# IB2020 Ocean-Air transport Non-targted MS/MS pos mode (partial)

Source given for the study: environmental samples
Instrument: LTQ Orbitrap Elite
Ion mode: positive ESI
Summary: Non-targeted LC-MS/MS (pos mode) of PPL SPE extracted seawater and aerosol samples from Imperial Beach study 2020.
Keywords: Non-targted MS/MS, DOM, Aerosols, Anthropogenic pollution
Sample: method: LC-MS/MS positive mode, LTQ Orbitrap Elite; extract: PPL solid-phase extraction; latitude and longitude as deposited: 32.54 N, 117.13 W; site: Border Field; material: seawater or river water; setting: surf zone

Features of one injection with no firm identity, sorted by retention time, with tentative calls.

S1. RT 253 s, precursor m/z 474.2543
59.0488 45 [C3H7O+], 89.0592 49 [C4H9O2+], 103.0385 494 [C4H7O3+], 103.0748 63 [C5H11O2+], 117.0542 999 [C5H9O3+ (piece *CCOCC(=O)OC)], 133.0855 59 [C6H13O3+]
147.0647 74 [C6H11O4+], 161.0804 134 [C7H13O4+ (piece *CCOCCOCC(=O)OC)]
Annotation?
Likely COC(=O)COCCOCCOCCOCCOCCOCCOCCOCC(=O)O (C19H36O12, [M+NH4]+). Estimated probability 0.72.
Possible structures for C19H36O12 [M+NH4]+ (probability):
  COC(=O)COCCOCCOCCOCCOCCOCCOCCOCC(=O)O 0.72
  other 0.28

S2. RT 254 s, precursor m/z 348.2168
316.1901 106 [C19H26NO3+], 317.1938 15, 348.2163 999 [C20H30NO4+ (precursor)]
Which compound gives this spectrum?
Likely formula C20H29NO4 ([M+H]+, ion C20H30NO4+). Estimated probability 0.85.

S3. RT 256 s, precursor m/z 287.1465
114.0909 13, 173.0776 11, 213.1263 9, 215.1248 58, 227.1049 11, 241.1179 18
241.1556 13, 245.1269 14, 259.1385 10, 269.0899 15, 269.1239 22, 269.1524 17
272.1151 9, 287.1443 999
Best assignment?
Fragments with one fitting formula: 114.0909 C6H12NO+. No confident formula. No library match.

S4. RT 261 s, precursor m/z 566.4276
114.0909 56 [C6H12NO+], 209.1644 189 [C12H21N2O+], 228.1590 76 [C12H22NO3+], 322.2480 254 [C18H32N3O2+], 323.2547 38, 339.2745 52 [C18H35N4O2+]
340.2560 36, 341.2419 88 [C18H33N2O4+], 435.3319 290 [C24H43N4O3+], 436.3353 75, 453.3424 107 [C24H45N4O4+], 548.4158 823 [C30H54N5O4+]
549.4187 266, 566.4260 999 [C30H56N5O5+ (precursor)]
Identity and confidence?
Likely formula C30H55N5O5 ([M+H]+, ion C30H56N5O5+). Estimated probability 0.85.
Possible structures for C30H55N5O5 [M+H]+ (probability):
  O=C1CCCCCNC(=O)CCCCCNC(=O)CCCCCNC(=O)CCCCCNC(=O)CCCCCN1 0.45
  other 0.55

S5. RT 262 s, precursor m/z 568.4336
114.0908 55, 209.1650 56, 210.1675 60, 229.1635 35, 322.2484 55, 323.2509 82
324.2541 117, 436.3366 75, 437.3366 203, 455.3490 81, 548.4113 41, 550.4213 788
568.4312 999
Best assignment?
Losses from the precursor: H2O to 550.4213. Candidate ion formulas, none certain: C29H63NO7P+, score 0.89. If right, neutral C29H62NO7P, [M+H]+. If C29H63NO7P+: peaks explained: 550.4213 C29H61NO6P+, 455.3490 C23H52O6P+, 437.3366 C23H50O5P+, 322.2484 C16H37NO3P+, 114.0908 C6H12NO+. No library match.

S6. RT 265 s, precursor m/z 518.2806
89.0592 53 [C4H9O2+], 103.0384 477 [C4H7O3+], 103.0747 52 [C5H11O2+], 117.0541 999 [C5H9O3+], 133.0855 70 [C6H13O3+], 147.0647 69 [C6H11O4+]
161.0803 134 [C7H13O4+]
Best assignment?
[M+NH4]+ of C21H40O13; best candidate, uncertain: COC(=O)COCCOCCOCCOCCOCCOCCOCCOCCOCC(=O)O. Estimated probability 0.67.
Possible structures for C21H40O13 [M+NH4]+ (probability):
  COC(=O)COCCOCCOCCOCCOCCOCCOCCOCCOCC(=O)O 0.67
  other 0.33

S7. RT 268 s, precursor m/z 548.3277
87.0434 60 [C4H7O2+], 89.0592 287 [C4H9O2+ (piece *CCOCCO)], 90.0625 41, 117.0540 999 [C5H9O3+], 118.0574 145, 133.0854 310 [C6H13O3+ (piece *CCOCCOCCO)]
161.0802 119 [C7H13O4+], 177.1111 48 [C8H17O4+ (piece *CCOCCOCCOCCO)]
Best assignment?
Likely COC(=O)COCCOCCOCCOCCOCCOCCOCCOCCOCCOCCO (C23H46O13, [M+NH4]+). Estimated probability 0.72.
Possible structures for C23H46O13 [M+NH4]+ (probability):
  COC(=O)COCCOCCOCCOCCOCCOCCOCCOCCOCCOCCO 0.72
  O=C(O)CCOCCOCCOCCOCCOCCOCCOCCOCCOCCOCCO 0.04
  other 0.24

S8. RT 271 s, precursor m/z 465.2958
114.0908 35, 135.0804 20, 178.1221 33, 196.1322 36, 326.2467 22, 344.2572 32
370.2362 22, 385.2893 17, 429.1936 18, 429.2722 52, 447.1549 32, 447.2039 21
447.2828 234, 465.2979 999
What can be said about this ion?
Losses from the precursor: H2O to 447.2828, 2 H2O to 429.2722. Candidate ion formulas, none certain: C25H41N2O6+, score 0.95. If C25H41N2O6+: assigned ions: 447.2828 C25H39N2O5+, 429.2722 C25H37N2O4+, 370.2362 C23H32NO3+, 344.2572 C22H34NO2+, 326.2467 C22H32NO+, 196.1322 C11H18NO2+, 178.1221 C11H16NO+, 135.0804 C9H11O+, 114.0908 C6H12NO+. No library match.

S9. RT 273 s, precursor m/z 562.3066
59.0488 47 [C3H7O+], 87.0437 41 [C4H7O2+], 89.0593 57 [C4H9O2+], 103.0385 511 [C4H7O3+], 103.0748 45 [C5H11O2+], 117.0542 999 [C5H9O3+]
118.0574 47, 133.0855 71 [C6H13O3+], 147.0648 72 [C6H11O4+], 161.0804 132 [C7H13O4+]
Identity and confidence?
[M+NH4]+ of C23H44O14; best candidate, uncertain: COC(=O)COCCOCCOCCOCCOCCOCCOCCOCCOCCOCC(=O)O. Estimated probability 0.63.
Possible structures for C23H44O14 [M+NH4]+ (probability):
  COC(=O)COCCOCCOCCOCCOCCOCCOCCOCCOCCOCC(=O)O 0.63
  other 0.37

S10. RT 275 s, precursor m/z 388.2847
326.2830 9 [C23H36N+], 370.2734 12 [C24H36NO2+], 388.2834 999 [C24H38NO3+ (precursor)]
What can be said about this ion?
The ion is C24H38NO3+. This scan alone may not settle the call. Estimated probability 0.96.

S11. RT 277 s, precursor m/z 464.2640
234.1482 999 [C14H20NO2+], 235.1517 41, 358.1849 719 [C17H28NO7+], 464.2626 882 [C25H38NO7+ (precursor)]
What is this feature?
Best ion formula, uncertain: C25H38NO7+. Estimated probability 0.54.

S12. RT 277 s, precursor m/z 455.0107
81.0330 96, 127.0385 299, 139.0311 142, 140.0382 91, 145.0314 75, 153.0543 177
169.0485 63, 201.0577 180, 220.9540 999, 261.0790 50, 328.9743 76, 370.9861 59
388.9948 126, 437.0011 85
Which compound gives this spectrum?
Fragments with one fitting formula: 153.0543 C8H9O3+, 127.0385 C6H7O3+, 81.0330 C5H5O+. No confident formula. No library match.

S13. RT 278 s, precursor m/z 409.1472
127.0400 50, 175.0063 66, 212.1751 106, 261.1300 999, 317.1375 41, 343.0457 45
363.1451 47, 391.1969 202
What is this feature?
Likely calcium adduct ion: CaC18H29N2O4S+. Estimated probability 0.59.

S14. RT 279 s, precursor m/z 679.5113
114.0915 114 [C6H12NO+], 209.1642 347 [C12H21N2O+], 228.1600 100, 322.2473 621 [C18H32N3O2+], 329.1495 75, 340.2592 82
341.2428 147, 435.3313 380 [C24H43N4O3+], 453.3437 95 [C26H47NO5+•], 454.3254 111 [C24H44N3O5+], 548.4138 384 [C30H54N5O4+], 566.4232 136
661.4968 832 [C36H65N6O5+], 679.5075 999 [C36H67N6O6+ (precursor)]
Best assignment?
Best ion formula, uncertain: C36H67N6O6+. Estimated probability 0.81.

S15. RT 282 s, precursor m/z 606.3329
59.0488 49 [C3H7O+], 87.0435 42 [C4H7O2+], 89.0592 70 [C4H9O2+], 103.0384 509 [C4H7O3+], 103.0748 45 [C5H11O2+], 117.0541 999 [C5H9O3+ (piece *CCOCC(=O)OC)]
133.0854 79 [C6H13O3+], 147.0647 77 [C6H11O4+], 161.0803 109 [C7H13O4+ (piece *CCOCCOCC(=O)OC)]
Annotation?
Likely COC(=O)COCCOCCOCCOCCOCCOCCOCCOCCOCCOCCOCC(=O)O (C25H48O15, [M+NH4]+). Class: Carboxylic acids and derivatives. Estimated probability 0.71.
Possible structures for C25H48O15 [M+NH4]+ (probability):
  COC(=O)COCCOCCOCCOCCOCCOCCOCCOCCOCCOCCOCC(=O)O 0.71
  other 0.29
